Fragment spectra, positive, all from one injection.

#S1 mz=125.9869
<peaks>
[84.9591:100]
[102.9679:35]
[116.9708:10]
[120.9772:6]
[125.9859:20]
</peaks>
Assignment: Likely inorganic or metal-containing ion. (p = 0.80). tR 5.6 min.

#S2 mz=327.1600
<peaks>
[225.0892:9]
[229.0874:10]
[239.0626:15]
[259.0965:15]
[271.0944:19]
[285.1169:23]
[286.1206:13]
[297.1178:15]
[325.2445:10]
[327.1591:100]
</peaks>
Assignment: C20H23O4+; most likely C20H22O4 as [M+H]+. No structure assigned. tR 5.6 min.

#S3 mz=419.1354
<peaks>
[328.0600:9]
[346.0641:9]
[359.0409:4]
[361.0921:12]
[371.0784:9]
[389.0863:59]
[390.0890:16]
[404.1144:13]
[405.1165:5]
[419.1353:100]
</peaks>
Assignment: Tentatively 7-Hydroxy-3,3',4',5,6,8-hexamethoxyflavone, COc1ccc(-c2oc3c(OC)c(O)c(OC)c(OC)c3c(=O)c2OC)cc1OC or a related isomer (C21H22O9, [M+H]+). Class: Flavonoids. (p = 0.52). tR 5.6 min.
Peak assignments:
m/z 361.0921 C18H17O8+
m/z 371.0784 C19H15O8+
m/z 389.0863 C19H17O9+
m/z 419.1353 C21H23O9+ (precursor)
Structure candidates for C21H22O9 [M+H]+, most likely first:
COc1ccc(-c2oc3c(OC)c(OC)c(OC)c(O)c3c(=O)c2OC)cc1OC, p=30%
Natsudaidain, COc1ccc(-c2oc3c(OC)c(OC)c(OC)c(OC)c3c(=O)c2O)cc1OC, p=7%
7-Hydroxy-3,3',4',5,6,8-hexamethoxyflavone, COc1ccc(-c2oc3c(OC)c(O)c(OC)c(OC)c3c(=O)c2OC)cc1OC, p=5%
Gardenin A, COc1cc(-c2cc(=O)c3c(O)c(OC)c(OC)c(OC)c3o2)cc(OC)c1OC, p=3%
none of these, p=55%

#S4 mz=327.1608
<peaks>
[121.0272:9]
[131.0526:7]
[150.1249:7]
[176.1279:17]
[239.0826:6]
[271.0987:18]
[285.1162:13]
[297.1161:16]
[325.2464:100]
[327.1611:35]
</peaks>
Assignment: Tentative composition C20H23O4+. A better scan would help confirm this. Some main peaks are unassigned, so the spectrum may be mixed. tR 5.6 min.

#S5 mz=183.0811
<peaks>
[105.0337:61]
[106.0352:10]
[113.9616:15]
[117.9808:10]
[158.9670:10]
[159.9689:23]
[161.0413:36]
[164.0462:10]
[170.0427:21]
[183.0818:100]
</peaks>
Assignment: Tentatively Benzophenone, O=C(c1ccccc1)c1ccccc1 or a related isomer (C13H10O, [M+H]+). tR 5.6 min.

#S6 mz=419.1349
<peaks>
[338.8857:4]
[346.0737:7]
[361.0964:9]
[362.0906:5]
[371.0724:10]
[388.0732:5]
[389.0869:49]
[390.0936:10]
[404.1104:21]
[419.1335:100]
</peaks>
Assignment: C21H23O9+; most likely C21H22O9 as [M+H]+. No structure assigned. Class: Flavonoids. (p = 0.88). tR 5.7 min.
Peak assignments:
m/z 371.0724 C19H15O8+
m/z 389.0869 C19H17O9+
m/z 419.1335 C21H23O9+ (precursor)

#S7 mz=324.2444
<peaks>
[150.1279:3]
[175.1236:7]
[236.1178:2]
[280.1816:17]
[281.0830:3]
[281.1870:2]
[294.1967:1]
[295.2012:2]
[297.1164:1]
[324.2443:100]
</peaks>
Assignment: Tentatively 4-[4-(diethylamino)benzenecarboximidoyl]-N,N-diethylaniline, CCN(CC)c1ccc(C(=N)c2ccc(N(CC)CC)cc2)cc1 (C21H29N3, [M+H]+). A better scan would help confirm this. (p = 0.66). tR 5.7 min.
Peak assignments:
m/z 150.1279 C10H16N+
m/z 175.1236 C11H15N2+
m/z 280.1816 C18H22N3+
m/z 294.1967 C19H24N3+
m/z 324.2443 C21H30N3+ (precursor)
Structure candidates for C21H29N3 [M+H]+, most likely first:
4-[4-(diethylamino)benzenecarboximidoyl]-N,N-diethylaniline, CCN(CC)c1ccc(C(=N)c2ccc(N(CC)CC)cc2)cc1, p=66%
none of these, p=34%

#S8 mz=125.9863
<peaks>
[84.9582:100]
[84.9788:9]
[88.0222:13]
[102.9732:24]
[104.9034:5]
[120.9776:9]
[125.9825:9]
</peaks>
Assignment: Probably not a sample metabolite as such: calcium adduct ion, CaC3H4NO2+. (p = 0.65). tR 5.7 min.

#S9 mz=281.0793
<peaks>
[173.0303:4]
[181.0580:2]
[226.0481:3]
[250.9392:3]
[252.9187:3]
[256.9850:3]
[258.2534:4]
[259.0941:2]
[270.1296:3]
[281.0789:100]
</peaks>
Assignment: Tentative composition C15H14NaO4+. A better scan would help confirm this. tR 5.8 min.

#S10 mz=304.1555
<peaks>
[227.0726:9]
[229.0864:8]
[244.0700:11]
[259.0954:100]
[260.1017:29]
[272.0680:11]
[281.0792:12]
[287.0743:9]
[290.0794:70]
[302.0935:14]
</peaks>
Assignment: Tentative composition C17H22NO4+. A better scan would help confirm this. Some main peaks are unassigned, so the spectrum may be mixed. tR 5.8 min.

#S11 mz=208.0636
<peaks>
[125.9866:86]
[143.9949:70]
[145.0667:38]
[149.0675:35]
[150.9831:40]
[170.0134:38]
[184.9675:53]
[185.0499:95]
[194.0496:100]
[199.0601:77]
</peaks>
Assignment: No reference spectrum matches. No formula scored well. tR 5.8 min.

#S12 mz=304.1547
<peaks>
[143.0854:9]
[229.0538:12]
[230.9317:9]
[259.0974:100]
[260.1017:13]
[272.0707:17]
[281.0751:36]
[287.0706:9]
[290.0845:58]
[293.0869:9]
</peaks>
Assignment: Tentative composition C17H22NO4+. Some main peaks are unassigned, so the spectrum may be mixed. tR 5.8 min.

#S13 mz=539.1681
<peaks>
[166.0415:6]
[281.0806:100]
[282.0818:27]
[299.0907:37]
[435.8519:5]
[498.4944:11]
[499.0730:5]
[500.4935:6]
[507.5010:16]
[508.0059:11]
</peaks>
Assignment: Tentative composition C30H28NaO8+. (p = 0.88). tR 5.8 min.

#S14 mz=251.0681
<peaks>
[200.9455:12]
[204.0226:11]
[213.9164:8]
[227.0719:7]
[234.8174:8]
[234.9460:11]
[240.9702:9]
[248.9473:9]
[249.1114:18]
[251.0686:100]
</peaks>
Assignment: Ion formula C14H12NaO3+; adduct and structure open. Another ion of the same compound would help confirm this. tR 5.8 min.

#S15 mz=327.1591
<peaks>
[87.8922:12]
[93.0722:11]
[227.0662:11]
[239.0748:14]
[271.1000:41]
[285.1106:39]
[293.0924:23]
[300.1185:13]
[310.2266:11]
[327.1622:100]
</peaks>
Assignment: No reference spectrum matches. No formula scored well. Neutral losses: C3H6 to 285.1106. tR 5.9 min.

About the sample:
Sample origin: Citrus sinensis
Mass spectrometer: maXis 4G
Study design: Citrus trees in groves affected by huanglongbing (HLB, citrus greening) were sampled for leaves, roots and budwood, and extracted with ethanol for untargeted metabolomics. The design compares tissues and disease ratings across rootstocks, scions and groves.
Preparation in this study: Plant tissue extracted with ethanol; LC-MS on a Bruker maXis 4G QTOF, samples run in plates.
Run details: material: Budwood; hlb disease rating: 2; strain: Parson Brown; health: Survivor; genotype: rootstock: Sour Orange
Study: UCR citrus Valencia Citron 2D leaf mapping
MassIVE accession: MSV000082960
